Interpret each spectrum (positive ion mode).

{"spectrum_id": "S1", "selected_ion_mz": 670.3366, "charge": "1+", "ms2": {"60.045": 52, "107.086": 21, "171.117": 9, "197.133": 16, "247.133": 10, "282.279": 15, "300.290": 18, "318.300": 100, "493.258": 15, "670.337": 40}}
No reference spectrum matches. Tentative formulas, best first: C40H48NO8+, score 0.26. Fragments with one fitting formula: 171.117 C13H15+, 107.086 C8H11+, 60.045 C2H6NO+. It comes off at 5.9 min.

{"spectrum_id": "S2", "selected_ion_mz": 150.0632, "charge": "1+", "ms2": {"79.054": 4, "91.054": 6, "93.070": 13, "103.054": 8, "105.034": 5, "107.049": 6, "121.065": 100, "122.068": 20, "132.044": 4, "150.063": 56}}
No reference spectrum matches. No formula scored well. It comes off at 3.4 min.

{"spectrum_id": "S3", "selected_ion_mz": 504.3705, "charge": "1+", "ms2": {"60.045": [55, "C2H6NO+"], "86.096": [16, "C5H12N+"], "95.086": [4, "C7H11+"], "135.044": [6, "C8H7O2+"], "163.016": 5, "187.076": [27, "C12H11O2+"], "282.279": [16, "C18H36NO+"], "300.290": [19, "C18H38NO2+"], "318.300": [100, "C18H40NO3+"], "319.304": 10}}
Best ion formula, uncertain: C30H50NO5+. It comes off at 6.5 min.

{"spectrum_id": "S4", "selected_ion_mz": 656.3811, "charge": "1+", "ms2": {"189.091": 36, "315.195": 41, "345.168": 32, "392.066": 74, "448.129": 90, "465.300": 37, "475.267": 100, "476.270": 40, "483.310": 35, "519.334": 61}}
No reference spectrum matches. No formula scored well. It comes off at 6.4 min.

{"spectrum_id": "S5", "selected_ion_mz": 457.1497, "charge": "1+", "ms2": {"149.060": [9, "C9H9O2+"], "151.039": [88, "C8H7O3+"], "159.044": [10, "C10H7O2+"], "177.055": [9, "C10H9O3+"], "193.050": [21, "C10H9O4+"], "217.086": [16, "C13H13O3+"], "229.086": [14, "C14H13O3+"], "247.060": [100, "C13H11O5+"], "421.128": [9, "C24H21O7+ loss of 2 H2O"], "439.139": [18, "C24H23O8+ loss of H2O"]}}
Best ion formula, uncertain: C24H25O9+. It comes off at 3.5 min.

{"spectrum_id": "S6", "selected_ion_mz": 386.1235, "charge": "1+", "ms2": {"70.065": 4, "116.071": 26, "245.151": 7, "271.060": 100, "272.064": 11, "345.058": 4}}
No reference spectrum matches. Tentative formulas, best first: C20H20NO7+, score 0.90. If C20H20NO7+: main product ions: 271.060 C15H11O5+, 116.071 C5H10NO2+. It comes off at 3.5 min.

{"spectrum_id": "S7", "selected_ion_mz": 342.1697, "charge": "1+", "ms2": {"95.086": [5, "C7H11+"], "97.065": [5, "C6H9O+"], "123.044": [10, "C7H7O2+"], "168.102": [100, "C9H14NO2+"], "169.105": 6, "175.075": [6, "C11H11O2+"], "203.105": 6, "203.143": [5, "C14H19O+"], "297.184": 5, "325.180": 8}}
Best ion formula, uncertain: C20H24NO4+. It comes off at 4.6 min.

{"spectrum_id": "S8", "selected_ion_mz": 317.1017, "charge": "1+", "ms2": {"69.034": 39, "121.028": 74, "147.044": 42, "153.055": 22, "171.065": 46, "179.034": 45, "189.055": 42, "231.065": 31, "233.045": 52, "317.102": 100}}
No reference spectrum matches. No formula scored well. Fragments with one fitting formula: 171.065 C8H11O4+, 153.055 C8H9O3+, 69.034 C4H5O+. It comes off at 2.9 min.

{"spectrum_id": "S9", "selected_ion_mz": 350.1380, "charge": "1+", "ms2": {"159.044": [26, "C10H7O2+"], "162.091": [33, "C10H12NO+"], "164.093": 2, "174.091": [14, "C11H12NO+"], "190.086": [25, "C11H12NO2+"], "265.086": [34, "C17H13O3+ loss of C4H7NO"], "304.134": [3, "C20H18NO2+ loss of CH2O2"], "322.143": [4, "C20H20NO3+ loss of CO"], "332.129": 7, "350.139": [100, "precursor"]}}
Best ion formula, uncertain: C21H20NO4+. It comes off at 3.5 min.

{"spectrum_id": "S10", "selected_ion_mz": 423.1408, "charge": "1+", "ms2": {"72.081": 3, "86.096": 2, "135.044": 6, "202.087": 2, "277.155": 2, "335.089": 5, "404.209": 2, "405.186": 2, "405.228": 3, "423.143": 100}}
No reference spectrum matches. No formula scored well. Fragments with one fitting formula: 86.096 C5H12N+, 72.081 C4H10N+. It comes off at 3.6 min.

{"spectrum_id": "S11", "selected_ion_mz": 532.2333, "charge": "1+", "ms2": {"121.065": [13, "C8H9O+"], "138.055": 3, "145.101": 3, "150.055": [18, "C8H8NO2+"], "173.096": [12, "C12H13O+"], "187.075": [23, "C12H11O2+"], "191.107": [33, "C12H15O2+"], "306.112": [100, "C19H16NO3+"], "307.116": 8, "324.123": [25, "C19H18NO4+"]}}
Best ion formula, uncertain: C31H34NO7+. Another ion of the same compound would help confirm this. It comes off at 4.5 min.

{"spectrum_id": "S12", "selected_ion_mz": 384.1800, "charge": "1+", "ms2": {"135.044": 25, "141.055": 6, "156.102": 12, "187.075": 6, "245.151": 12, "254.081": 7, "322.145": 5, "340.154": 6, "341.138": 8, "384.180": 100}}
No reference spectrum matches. No formula scored well. Fragments with one fitting formula: 156.102 C8H14NO2+, 141.055 C7H9O3+. It comes off at 4.2 min.

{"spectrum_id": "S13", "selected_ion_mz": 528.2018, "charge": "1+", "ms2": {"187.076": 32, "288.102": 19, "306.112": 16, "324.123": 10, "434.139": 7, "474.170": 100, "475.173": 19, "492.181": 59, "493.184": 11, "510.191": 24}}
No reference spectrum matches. No formula scored well. Precursor loses H2O to 510.191, 2 H2O to 492.181, 3 H2O to 474.170. It comes off at 4.5 min.

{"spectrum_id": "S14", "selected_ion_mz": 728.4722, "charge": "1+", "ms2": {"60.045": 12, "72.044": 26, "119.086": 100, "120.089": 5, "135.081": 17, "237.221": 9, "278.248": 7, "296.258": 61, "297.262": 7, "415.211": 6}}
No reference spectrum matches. Tentative formulas, best first: C42H66NO9+, score 0.51. If C42H66NO9+: assigned ions: 415.211 C24H31O6+, 296.258 C18H34NO2+, 278.248 C18H32NO+, 237.221 C16H29O+, 135.081 C9H11O+, 119.086 C9H11+, 72.044 C3H6NO+, 60.045 C2H6NO+. It comes off at 5.8 min.

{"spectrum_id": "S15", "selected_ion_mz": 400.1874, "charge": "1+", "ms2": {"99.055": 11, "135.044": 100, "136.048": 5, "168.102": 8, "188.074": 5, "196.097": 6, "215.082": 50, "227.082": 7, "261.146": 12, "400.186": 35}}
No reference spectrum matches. Tentative formulas, best first: C21H26N3O5+, score 0.17. Fragments with one fitting formula: 168.102 C9H14NO2+, 99.055 C4H7N2O+. It comes off at 3.8 min.

{"spectrum_id": "S16", "selected_ion_mz": 403.1749, "charge": "1+", "ms2": {"133.065": [17, "C9H9O+"], "149.060": [100, "C9H9O2+"], "161.060": [16, "C10H9O2+"], "179.070": [26, "C10H11O3+"], "189.091": [20, "C12H13O2+"], "201.091": [28, "C13H13O2+"], "219.102": [22, "C13H15O3+"], "253.086": [38, "C16H13O3+"], "263.162": 44, "313.107": [62, "C18H17O5+ loss of C4H10O2"]}}
Best ion formula, uncertain: C22H27O7+. Another ion of the same compound would help confirm this. It comes off at 3.4 min.

{"spectrum_id": "S17", "selected_ion_mz": 299.1853, "charge": "1+", "ms2": {"109.101": [22, "C8H13+"], "113.096": [16, "C7H13O+"], "148.076": 100, "203.143": [18, "C14H19O+ loss of C2H8O4"], "221.154": [15, "C14H21O2+ loss of C2H6O3"], "231.138": [27, "C15H19O2+ loss of CH8O3"], "249.149": [16, "C15H21O3+ loss of CH6O2"], "263.164": [14, "C16H23O3+ loss of 2 H2O"], "281.175": [24, "C16H25O4+ loss of H2O"], "299.183": [18, "precursor"]}}
Best ion formula, uncertain: C16H27O5+. It comes off at 3.8 min.

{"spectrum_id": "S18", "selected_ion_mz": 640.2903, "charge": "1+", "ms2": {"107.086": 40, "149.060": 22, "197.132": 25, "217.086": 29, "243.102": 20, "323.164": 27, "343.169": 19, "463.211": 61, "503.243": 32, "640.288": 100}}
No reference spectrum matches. Tentative formulas, best first: C38H42NO8+, score 0.63. Top candidate: [M+H]+ of C38H41NO8. If C38H42NO8+: assigned ions: 503.243 C31H35O6+, 463.211 C28H31O6+, 343.169 C24H23O2+, 323.164 C21H23O3+, 243.102 C15H15O3+, 217.086 C13H13O3+, 197.132 C15H17+, 149.060 C9H9O2+, 107.086 C8H11+. It comes off at 5.9 min.

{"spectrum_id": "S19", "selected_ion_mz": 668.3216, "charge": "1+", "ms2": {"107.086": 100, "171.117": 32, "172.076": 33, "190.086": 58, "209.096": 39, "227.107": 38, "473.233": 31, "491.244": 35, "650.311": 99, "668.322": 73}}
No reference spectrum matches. Tentative formulas, best first: C40H46NO8+, score 0.87. Top candidate: [M+H]+ of C40H45NO8. If C40H46NO8+: main product ions: 650.311 C40H44NO7+, 491.244 C30H35O6+, 473.233 C30H33O5+, 227.107 C15H15O2+, 209.096 C15H13O+, 190.086 C11H12NO2+, 172.076 C11H10NO+, 171.117 C13H15+, 107.086 C8H11+. Precursor loses H2O to 650.311. It comes off at 5.1 min.

{"spectrum_id": "S20", "selected_ion_mz": 220.0972, "charge": "1+", "ms2": {"133.065": [25, "C9H9O+ loss of C3H5NO2"], "149.060": [100, "C9H9O2+ loss of C3H5NO"], "150.063": 6, "161.060": [5, "C10H9O2+ loss of C2H5NO"], "175.075": 3, "179.070": [25, "C10H11O3+ loss of C2H3N"], "203.070": 4, "220.096": [6, "precursor"]}}
Best ion formula, uncertain: C12H14NO3+. It comes off at 3.3 min.

{"spectrum_id": "S21", "selected_ion_mz": 412.3060, "charge": "1+", "ms2": {"84.081": [11, "C5H10N+"], "112.112": [7, "C7H14N+"], "126.091": [45, "C7H12NO+"], "187.076": [5, "C12H11O2+"], "193.047": 8, "210.185": [11, "C13H24NO+"], "293.212": [4, "C18H29O3+"], "298.201": [32, "C16H28NO4+"], "394.300": 6, "412.305": [100, "precursor"]}}
Best ion formula, uncertain: C23H42NO5+. It comes off at 4.5 min.

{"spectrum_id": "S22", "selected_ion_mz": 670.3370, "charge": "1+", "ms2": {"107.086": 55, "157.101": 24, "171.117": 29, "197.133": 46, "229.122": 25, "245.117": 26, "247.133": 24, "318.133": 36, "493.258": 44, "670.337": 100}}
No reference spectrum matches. Tentative formulas, best first: C40H48NO8+, score 0.51. Top candidate: [M+H]+ of C40H47NO8. If C40H48NO8+: main product ions: 493.258 C30H37O6+, 318.133 C17H20NO5+, 247.133 C15H19O3+, 245.117 C15H17O3+, 229.122 C15H17O2+, 197.133 C15H17+, 171.117 C13H15+, 157.101 C12H13+, 107.086 C8H11+. It comes off at 5.2 min.

{"spectrum_id": "S23", "selected_ion_mz": 415.2589, "charge": "1+", "ms2": {"58.065": [9, "C3H8N+"], "86.096": [15, "C5H12N+"], "145.065": [7, "C10H9O+"], "171.080": [8, "C12H11O+"], "188.107": [12, "C12H14NO+"], "232.133": [11, "C14H18NO2+"], "256.169": [15, "C17H22NO+"], "314.048": 14, "398.157": 7, "415.259": [100, "precursor"]}}
Best ion formula, uncertain: C24H35N2O4+. Another ion of the same compound would help confirm this. It comes off at 4.5 min.

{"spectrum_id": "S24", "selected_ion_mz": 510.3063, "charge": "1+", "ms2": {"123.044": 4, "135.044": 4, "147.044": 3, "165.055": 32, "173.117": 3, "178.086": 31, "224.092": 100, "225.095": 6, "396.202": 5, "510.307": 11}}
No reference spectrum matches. Tentative formulas, best first: C27H44NO8+, score 0.80. If C27H44NO8+: main product ions: 396.202 C20H30NO7+, 224.092 C11H14NO4+, 178.086 C10H12NO2+, 165.055 C9H9O3+. It comes off at 4.4 min.

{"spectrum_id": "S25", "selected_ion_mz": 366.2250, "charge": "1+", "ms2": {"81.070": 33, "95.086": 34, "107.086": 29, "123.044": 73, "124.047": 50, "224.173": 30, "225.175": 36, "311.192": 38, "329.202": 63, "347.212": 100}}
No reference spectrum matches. No formula scored well. Fragments with one fitting formula: 123.044 C7H7O2+, 107.086 C8H11+, 95.086 C7H11+, 81.070 C6H9+. It comes off at 5.4 min.

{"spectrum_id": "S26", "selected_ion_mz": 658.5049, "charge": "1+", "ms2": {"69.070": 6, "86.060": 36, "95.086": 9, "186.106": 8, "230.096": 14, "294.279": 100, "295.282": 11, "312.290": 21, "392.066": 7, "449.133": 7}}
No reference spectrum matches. Tentative formulas, best first: C40H68NO6+, score 0.45. Fragments with one fitting formula: 95.086 C7H11+, 86.060 C4H8NO+, 69.070 C5H9+. It comes off at 6.1 min.

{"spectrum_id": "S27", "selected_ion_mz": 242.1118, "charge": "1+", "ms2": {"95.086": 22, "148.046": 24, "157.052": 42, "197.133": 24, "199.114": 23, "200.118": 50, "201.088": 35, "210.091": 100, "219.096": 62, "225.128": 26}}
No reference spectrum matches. No formula scored well. It comes off at 5.4 min.

{"spectrum_id": "S28", "selected_ion_mz": 171.0805, "charge": "1+", "ms2": {"72.044": 6, "83.086": 3, "89.071": 11, "107.086": 4, "128.062": [11, "C10H8+•"], "135.081": 5, "143.086": [55, "C11H11+ loss of CO"], "144.089": 5, "153.091": 7, "171.080": [100, "precursor"]}}
Likely formula C12H10O ([M+H]+, ion C12H11O+). It comes off at 4.3 min.

{"spectrum_id": "S29", "selected_ion_mz": 386.1603, "charge": "1+", "ms2": {"102.091": [22, "C5H12NO+"], "121.028": [13, "C7H5O2+"], "133.065": [91, "C9H9O+"], "135.044": [22, "C8H7O2+"], "136.076": [62, "C8H10NO+"], "147.044": [22, "C9H7O2+"], "165.055": [79, "C9H9O3+"], "182.081": [100, "C9H12NO3+"], "187.075": [16, "C12H11O2+"], "345.051": 58}}
Best ion formula, uncertain: C21H24NO6+. Likely class: Carboxylic acids and derivatives. It comes off at 3.0 min.

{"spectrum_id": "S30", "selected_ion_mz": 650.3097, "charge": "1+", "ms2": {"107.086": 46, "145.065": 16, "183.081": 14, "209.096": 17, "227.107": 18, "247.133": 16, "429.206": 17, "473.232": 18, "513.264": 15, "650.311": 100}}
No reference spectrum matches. Tentative formulas, best first: C40H44NO7+, score 0.37. Fragments with one fitting formula: 107.086 C8H11+. It comes off at 5.7 min.

{"spectrum_id": "S31", "selected_ion_mz": 280.1334, "charge": "1+", "ms2": {"108.044": [5, "C6H6NO+"], "119.049": [3, "C8H7O+"], "120.044": [2, "C7H6NO+"], "122.060": [4, "C7H8NO+"], "136.076": [19, "C8H10NO+"], "171.080": [17, "C12H11O+"], "225.078": [11, "C14H11NO2+•"], "238.086": [2, "C15H12NO2+ loss of C3H6"], "262.086": 12, "280.133": [100, "precursor"]}}
Best ion formula, uncertain: C18H18NO2+. It comes off at 3.8 min.

{"spectrum_id": "S32", "selected_ion_mz": 398.1599, "charge": "1+", "ms2": {"145.065": [15, "C10H9O+"], "149.060": [27, "C9H9O2+"], "161.060": [13, "C10H9O2+"], "173.059": [15, "C11H9O2+"], "179.070": [6, "C10H11O3+"], "191.070": [50, "C11H11O3+"], "220.097": [9, "C12H14NO3+"], "339.027": 13, "339.122": [8, "C20H19O5+ loss of C2H5NO"], "398.160": [100, "precursor"]}}
Best ion formula, uncertain: C22H24NO6+. It comes off at 3.3 min.

{"spectrum_id": "S33", "selected_ion_mz": 275.1282, "charge": "1+", "ms2": {"57.034": [28, "C3H5O+"], "109.065": [58, "C7H9O+"], "127.075": [100, "C7H11O2+"], "133.101": [29, "C10H13+"], "135.044": [29, "C8H7O2+"], "135.117": [29, "C10H15+"], "147.117": [29, "C11H15+"], "197.096": [50, "C14H13O+ loss of C2H6O3"], "239.143": 55, "257.153": 73}}
Best ion formula, uncertain: C16H19O4+. It comes off at 4.5 min.

{"spectrum_id": "S34", "selected_ion_mz": 369.2036, "charge": "1+", "ms2": {"74.060": 7, "81.070": [8, "C6H9+"], "163.037": [23, "C7H8NaO3+"], "202.086": 6, "229.156": [42, "C14H22NaO+"], "275.201": [15, "C18H27O2+ loss of C3H3NaO2"], "293.211": [7, "C18H29O3+ loss of C3HNaO"], "350.211": 15, "352.226": 8, "369.203": [100, "precursor"]}}
Best ion formula, uncertain: C21H30NaO4+. It comes off at 6.0 min.
Ranked candidates for C21H30O4 [M+Na]+: Algestone, CC(=O)C1(O)C(O)CC2C3CCC4=CC(=O)CCC4(C)C3CCC21C 0.25 | other 0.75

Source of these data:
Species: Alternaria
Instrument: Q Exactive
Material: fungal culture extract
Method: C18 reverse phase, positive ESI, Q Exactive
Extract: ethyl acetate
Time: 3 weeks
Title: Chemical and Genetic Fungal Diversity
